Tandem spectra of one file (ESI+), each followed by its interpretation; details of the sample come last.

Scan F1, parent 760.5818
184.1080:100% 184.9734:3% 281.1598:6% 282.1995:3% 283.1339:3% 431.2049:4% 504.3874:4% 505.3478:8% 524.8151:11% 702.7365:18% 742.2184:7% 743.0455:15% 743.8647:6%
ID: Likely the lipid PC 34:1 (C42H82NO8P, [M+H]+). Confidence 0.79. Elutes at 4559 s.
Peak formulas, by exact mass: 184.1080 = C6H19NO3P+

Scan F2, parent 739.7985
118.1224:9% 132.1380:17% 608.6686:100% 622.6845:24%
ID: Fragments with one fitting formula: 132.1380 C7H18NO+, 118.1224 C6H16NO+. Elutes at 4577 s.

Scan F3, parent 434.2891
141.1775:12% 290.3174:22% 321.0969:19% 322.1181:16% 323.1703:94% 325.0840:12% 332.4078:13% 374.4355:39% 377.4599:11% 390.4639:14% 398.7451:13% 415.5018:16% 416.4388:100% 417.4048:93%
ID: Tentative composition C25H40NO5+. Much of the strong signal is not assigned to this ion. Elutes at 4582 s.

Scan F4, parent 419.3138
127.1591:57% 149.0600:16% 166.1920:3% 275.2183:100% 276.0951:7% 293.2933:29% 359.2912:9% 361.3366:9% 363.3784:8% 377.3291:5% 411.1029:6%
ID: Tentative composition C26H43O4+. Much of the strong signal is not assigned to this ion. Elutes at 4583 s.

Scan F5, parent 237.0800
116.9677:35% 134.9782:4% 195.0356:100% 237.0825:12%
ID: Reads as calcium adduct ion (CaC8H21O3S+). Confidence 0.93. Elutes at 4584 s.

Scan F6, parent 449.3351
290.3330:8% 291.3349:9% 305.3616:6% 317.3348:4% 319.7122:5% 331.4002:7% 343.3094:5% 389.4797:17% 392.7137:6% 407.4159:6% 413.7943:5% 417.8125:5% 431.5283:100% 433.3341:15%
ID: Tentative composition C26H45N2O4+. A better scan would help confirm this. Much of the strong signal is not assigned to this ion. Elutes at 4585 s.

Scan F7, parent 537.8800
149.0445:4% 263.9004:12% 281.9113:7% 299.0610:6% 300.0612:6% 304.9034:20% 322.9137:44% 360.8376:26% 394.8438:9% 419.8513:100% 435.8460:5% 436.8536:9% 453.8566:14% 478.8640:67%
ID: Likely inorganic or metal-containing ion. Confidence 0.80. Elutes at 4588 s.

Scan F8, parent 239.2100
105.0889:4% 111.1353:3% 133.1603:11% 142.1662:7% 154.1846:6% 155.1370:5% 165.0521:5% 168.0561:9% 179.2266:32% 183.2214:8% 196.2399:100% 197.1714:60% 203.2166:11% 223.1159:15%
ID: Ion formula C14H27N2O+; adduct and structure open. A better scan would help confirm this. Much of the strong signal is not assigned to this ion. Elutes at 4594 s.

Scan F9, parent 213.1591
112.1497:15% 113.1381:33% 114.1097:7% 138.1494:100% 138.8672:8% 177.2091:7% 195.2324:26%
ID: Ion formula C11H21N2O2+; adduct and structure open. A better scan would help confirm this. Elutes at 4594 s.

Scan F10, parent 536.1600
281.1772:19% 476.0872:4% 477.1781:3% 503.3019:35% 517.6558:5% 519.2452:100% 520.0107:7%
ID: Likely siloxane background ion. A better scan would help confirm this. Confidence 0.93. Elutes at 4601 s.

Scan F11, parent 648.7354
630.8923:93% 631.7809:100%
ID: Tentative composition C45H94N+. A better scan would help confirm this. Elutes at 4605 s.

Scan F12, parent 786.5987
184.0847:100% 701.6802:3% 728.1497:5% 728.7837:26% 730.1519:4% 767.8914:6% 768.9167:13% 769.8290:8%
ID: Tentative composition C44H85NO8P+. Confidence 0.58. Elutes at 4606 s.

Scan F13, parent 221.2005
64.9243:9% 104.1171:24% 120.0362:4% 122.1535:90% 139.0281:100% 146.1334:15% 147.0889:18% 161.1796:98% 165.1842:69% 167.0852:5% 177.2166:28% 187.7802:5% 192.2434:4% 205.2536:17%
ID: Tentative composition C14H25N2+. This ion alone may not settle the call. Much of the strong signal is not assigned to this ion. Elutes at 4607 s.

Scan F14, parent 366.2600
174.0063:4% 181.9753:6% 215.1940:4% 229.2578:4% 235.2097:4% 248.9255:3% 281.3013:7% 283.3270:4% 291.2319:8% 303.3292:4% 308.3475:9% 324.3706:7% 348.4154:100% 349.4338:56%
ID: Tentative composition C21H36NO4+. A better scan would help confirm this. Much of the strong signal is not assigned to this ion. Elutes at 4611 s.

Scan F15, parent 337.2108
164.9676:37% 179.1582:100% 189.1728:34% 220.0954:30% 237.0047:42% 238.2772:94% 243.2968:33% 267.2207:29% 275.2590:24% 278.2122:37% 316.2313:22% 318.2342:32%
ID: Tentative composition C18H29N2O4+. A better scan would help confirm this. Much of the strong signal is not assigned to this ion. Elutes at 4626 s.

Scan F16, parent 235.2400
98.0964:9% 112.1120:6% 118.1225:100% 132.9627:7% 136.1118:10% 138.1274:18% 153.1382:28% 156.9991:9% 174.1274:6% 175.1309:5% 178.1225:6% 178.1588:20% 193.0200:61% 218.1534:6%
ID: Possibly a dimer of the ion at 118.1225. Elutes at 4632 s.

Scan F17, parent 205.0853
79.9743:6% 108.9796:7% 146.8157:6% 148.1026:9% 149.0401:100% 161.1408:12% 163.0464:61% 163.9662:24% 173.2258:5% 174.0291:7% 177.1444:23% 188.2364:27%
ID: Tentative composition C12H13O3+. A better scan would help confirm this. Much of the strong signal is not assigned to this ion. Elutes at 4637 s.

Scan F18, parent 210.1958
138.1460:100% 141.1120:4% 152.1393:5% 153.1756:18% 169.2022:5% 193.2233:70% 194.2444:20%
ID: Ion formula C12H24N3+; adduct and structure open. A better scan would help confirm this. Much of the strong signal is not assigned to this ion. Elutes at 4638 s.

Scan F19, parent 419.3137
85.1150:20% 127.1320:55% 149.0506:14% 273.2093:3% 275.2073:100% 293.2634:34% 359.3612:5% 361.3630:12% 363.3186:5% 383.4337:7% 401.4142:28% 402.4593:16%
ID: Tentative composition C26H43O4+. A better scan would help confirm this. Much of the strong signal is not assigned to this ion. Elutes at 4646 s.

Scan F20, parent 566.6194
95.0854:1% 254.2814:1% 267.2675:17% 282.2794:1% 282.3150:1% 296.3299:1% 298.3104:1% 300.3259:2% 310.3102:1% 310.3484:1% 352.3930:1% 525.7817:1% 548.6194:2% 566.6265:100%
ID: Tentative formulas, best first: C38H80NO+ (70% of fragment height). If right, neutral C38H79NO, [M+H]+. If C38H80NO+: assigned ions: 352.3930 C24H50N+, 300.3259 C19H42NO+, 298.3104 C19H40NO+, 296.3299 C20H42N+, 282.3150 C19H40N+, 267.2675 C18H35O+, 95.0854 C7H11+. Elutes at 4648 s.

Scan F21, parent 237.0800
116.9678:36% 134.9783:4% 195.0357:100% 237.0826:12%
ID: Reads as calcium adduct ion (CaC8H21O3S+). Confidence 0.93. Elutes at 4650 s.

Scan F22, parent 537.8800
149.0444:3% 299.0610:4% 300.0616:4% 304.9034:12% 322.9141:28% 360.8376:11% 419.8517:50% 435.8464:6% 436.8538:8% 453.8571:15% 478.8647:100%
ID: Likely inorganic or metal-containing ion. Confidence 0.80. Elutes at 4652 s.

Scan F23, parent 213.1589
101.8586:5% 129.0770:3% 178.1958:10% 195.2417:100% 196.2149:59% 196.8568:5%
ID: Tentative composition C11H21N2O2+. Much of the strong signal is not assigned to this ion. Elutes at 4661 s.

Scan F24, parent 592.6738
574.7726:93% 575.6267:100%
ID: Tentative composition C41H86N+. A better scan would help confirm this. Elutes at 4672 s.

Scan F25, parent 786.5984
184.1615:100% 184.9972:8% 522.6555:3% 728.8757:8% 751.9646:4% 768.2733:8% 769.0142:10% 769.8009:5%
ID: Tentative composition C44H85NO8P+. Much of the strong signal is not assigned to this ion. Elutes at 4675 s.

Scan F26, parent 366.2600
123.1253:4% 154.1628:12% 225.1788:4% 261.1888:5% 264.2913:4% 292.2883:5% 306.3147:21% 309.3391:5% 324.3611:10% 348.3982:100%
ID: Tentative composition C21H36NO4+. A better scan would help confirm this. Much of the strong signal is not assigned to this ion. Elutes at 4679 s.

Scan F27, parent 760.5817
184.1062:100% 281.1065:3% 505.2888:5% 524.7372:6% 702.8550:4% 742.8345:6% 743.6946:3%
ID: Tentative composition C42H83NO8P+. A better scan would help confirm this. Much of the strong signal is not assigned to this ion. Elutes at 4687 s.

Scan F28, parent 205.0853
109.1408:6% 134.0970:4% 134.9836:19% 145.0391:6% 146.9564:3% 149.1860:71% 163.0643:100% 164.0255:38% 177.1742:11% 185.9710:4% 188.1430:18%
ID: Tentative composition C12H13O3+. A better scan would help confirm this. Much of the strong signal is not assigned to this ion. Elutes at 4700 s.

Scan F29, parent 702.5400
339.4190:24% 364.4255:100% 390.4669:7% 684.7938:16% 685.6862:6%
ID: Tentative composition C39H77NO7P+. A better scan would help confirm this. Much of the strong signal is not assigned to this ion. Elutes at 4712 s.

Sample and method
Organism or sample type: Homo sapiens
MS platform: LTQ Orbitrap Velos
Material: primary human airway epithelial cells
Method: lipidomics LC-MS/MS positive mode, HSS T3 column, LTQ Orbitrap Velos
Time: 0 h
Treatment: mock infection
Project: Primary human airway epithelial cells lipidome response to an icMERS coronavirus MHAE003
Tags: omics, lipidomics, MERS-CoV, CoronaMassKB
